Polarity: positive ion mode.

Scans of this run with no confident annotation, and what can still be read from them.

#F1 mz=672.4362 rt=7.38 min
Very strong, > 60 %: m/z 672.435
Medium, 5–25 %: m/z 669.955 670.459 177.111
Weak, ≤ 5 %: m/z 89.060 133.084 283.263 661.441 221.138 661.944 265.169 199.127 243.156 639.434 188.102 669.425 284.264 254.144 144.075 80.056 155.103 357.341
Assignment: Fragments with one fitting formula: 89.060 C4H9O2+. No formula scored well. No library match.

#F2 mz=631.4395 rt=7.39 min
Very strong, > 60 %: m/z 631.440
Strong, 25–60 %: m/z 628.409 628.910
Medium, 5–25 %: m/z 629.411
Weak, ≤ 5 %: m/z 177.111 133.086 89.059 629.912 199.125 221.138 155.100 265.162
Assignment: Tentative composition C32H64NaO10+.

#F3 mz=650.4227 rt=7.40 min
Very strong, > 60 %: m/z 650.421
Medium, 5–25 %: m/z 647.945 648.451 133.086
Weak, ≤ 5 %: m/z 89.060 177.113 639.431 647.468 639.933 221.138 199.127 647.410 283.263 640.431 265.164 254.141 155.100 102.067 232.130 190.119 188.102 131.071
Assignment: Fragments with one fitting formula: 133.086 C6H13O3+, 89.060 C4H9O2+. No formula scored well. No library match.

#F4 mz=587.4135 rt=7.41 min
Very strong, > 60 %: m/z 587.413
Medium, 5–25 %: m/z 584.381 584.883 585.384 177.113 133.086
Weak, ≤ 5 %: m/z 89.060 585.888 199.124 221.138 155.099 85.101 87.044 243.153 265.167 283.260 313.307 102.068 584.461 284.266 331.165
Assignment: Tentative composition C30H60NaO9+.

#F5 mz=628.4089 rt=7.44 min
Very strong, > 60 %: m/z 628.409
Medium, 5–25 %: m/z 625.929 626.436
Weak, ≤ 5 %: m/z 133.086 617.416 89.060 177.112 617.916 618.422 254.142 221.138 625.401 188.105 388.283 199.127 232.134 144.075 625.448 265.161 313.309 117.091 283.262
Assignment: Tentative composition C30H62NO10S+. This scan alone may not settle the call.

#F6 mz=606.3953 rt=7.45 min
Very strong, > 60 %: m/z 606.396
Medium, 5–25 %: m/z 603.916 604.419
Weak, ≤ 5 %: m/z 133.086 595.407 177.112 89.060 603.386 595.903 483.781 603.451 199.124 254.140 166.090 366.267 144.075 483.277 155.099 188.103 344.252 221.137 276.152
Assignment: Fragments with one fitting formula: 133.086 C6H13O3+, 89.060 C4H9O2+. No formula scored well. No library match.

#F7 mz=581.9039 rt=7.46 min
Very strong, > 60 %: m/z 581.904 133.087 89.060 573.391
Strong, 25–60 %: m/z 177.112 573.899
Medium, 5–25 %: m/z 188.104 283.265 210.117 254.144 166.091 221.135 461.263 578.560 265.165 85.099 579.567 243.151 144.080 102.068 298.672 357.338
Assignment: Fragments with one fitting formula: 144.080 C10H10N+, 89.060 C4H9O2+. No formula scored well. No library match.

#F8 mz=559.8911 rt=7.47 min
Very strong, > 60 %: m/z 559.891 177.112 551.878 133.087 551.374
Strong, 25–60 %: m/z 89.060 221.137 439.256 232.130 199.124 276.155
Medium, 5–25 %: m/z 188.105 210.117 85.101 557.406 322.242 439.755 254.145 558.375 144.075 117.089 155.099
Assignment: Fragments with one fitting formula: 89.060 C4H9O2+, 85.101 C6H13+. No formula scored well. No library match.

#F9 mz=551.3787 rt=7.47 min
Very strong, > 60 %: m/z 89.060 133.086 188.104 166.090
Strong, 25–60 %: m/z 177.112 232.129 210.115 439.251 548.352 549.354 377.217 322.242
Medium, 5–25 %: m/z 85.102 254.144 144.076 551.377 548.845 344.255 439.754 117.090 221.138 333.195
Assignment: Fragments with one fitting formula: 144.076 C5H10N3O2+, 133.086 C6H13O3+, 89.060 C4H9O2+, 85.102 C6H13+. No formula scored well. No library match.

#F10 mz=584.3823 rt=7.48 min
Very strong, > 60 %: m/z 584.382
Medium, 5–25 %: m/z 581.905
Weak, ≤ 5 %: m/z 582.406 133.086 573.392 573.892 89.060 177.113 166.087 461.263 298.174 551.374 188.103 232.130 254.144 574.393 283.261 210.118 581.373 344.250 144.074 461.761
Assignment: Fragments with one fitting formula: 133.086 C6H13O3+, 89.060 C4H9O2+. No formula scored well. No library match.

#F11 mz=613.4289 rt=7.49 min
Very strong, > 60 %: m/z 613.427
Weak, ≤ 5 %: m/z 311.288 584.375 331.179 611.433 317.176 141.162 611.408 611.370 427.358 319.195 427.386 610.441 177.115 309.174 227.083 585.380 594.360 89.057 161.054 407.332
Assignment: Tentative composition C32H62NaO9+. This scan alone may not settle the call.

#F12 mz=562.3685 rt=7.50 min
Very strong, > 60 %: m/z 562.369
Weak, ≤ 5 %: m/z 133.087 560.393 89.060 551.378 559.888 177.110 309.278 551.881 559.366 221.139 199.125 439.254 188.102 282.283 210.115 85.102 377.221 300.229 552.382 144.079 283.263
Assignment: Fragments with one fitting formula: 89.060 C4H9O2+, 85.102 C6H13+. No formula scored well. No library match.

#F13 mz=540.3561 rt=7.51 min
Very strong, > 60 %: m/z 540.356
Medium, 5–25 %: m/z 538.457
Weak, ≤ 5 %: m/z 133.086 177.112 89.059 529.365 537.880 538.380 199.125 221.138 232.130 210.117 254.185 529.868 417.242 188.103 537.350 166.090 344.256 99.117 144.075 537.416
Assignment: Fragments with one fitting formula: 133.086 C6H13O3+, 99.117 C7H15+, 89.059 C4H9O2+. No formula scored well. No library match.

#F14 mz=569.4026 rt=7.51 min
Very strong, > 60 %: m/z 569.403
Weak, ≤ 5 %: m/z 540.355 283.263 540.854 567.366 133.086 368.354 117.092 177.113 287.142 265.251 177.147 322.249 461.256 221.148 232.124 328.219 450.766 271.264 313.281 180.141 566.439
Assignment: Tentative composition C30H58NaO8+. This scan alone may not settle the call.

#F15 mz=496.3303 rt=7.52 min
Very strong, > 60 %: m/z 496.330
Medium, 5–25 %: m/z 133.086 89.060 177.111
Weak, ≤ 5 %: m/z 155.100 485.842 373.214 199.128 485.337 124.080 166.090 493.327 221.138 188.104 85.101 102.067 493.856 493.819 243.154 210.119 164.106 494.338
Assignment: Fragments with one fitting formula: 133.086 C6H13O3+, 89.060 C4H9O2+, 85.101 C6H13+. No formula scored well. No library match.

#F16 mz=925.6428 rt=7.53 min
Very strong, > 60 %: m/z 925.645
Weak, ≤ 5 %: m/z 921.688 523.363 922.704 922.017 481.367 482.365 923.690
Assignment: Tentative composition C46H94NaO16+. Another ion of the same compound would help confirm this.

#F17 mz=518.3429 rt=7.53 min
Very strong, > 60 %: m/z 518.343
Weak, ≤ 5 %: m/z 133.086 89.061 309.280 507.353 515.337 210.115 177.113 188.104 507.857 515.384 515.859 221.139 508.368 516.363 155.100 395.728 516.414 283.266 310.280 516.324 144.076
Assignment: Fragments with one fitting formula: 144.076 C5H10N3O2+, 133.086 C6H13O3+. No formula scored well. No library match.

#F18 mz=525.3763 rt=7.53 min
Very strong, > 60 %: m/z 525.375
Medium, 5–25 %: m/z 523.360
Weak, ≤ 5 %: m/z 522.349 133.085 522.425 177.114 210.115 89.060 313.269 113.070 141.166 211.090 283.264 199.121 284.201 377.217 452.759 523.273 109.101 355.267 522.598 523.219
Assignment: Ion formula C28H54NaO7+; adduct and structure open. This scan alone may not settle the call.

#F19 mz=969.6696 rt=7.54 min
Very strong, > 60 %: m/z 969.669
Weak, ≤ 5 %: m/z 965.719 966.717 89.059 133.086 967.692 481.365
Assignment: Fragments with one fitting formula: 133.086 C6H13O3+, 89.059 C4H9O2+. No formula scored well. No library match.

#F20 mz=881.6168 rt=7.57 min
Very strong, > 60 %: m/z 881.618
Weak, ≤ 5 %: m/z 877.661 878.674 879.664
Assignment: Tentative composition C44H90NaO15+. Another ion of the same compound would help confirm this.

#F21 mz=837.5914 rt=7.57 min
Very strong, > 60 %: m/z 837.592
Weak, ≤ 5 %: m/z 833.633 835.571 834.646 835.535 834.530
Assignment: Tentative composition C42H86NaO14+. Another ion of the same compound would help confirm this.

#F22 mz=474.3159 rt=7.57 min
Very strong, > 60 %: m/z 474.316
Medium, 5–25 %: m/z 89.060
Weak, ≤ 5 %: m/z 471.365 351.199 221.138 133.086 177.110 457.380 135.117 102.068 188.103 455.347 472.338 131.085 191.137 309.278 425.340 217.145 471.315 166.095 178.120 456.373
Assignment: Fragments with one fitting formula: 135.117 C10H15+, 133.086 C6H13O3+, 131.085 C10H11+. No formula scored well. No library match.
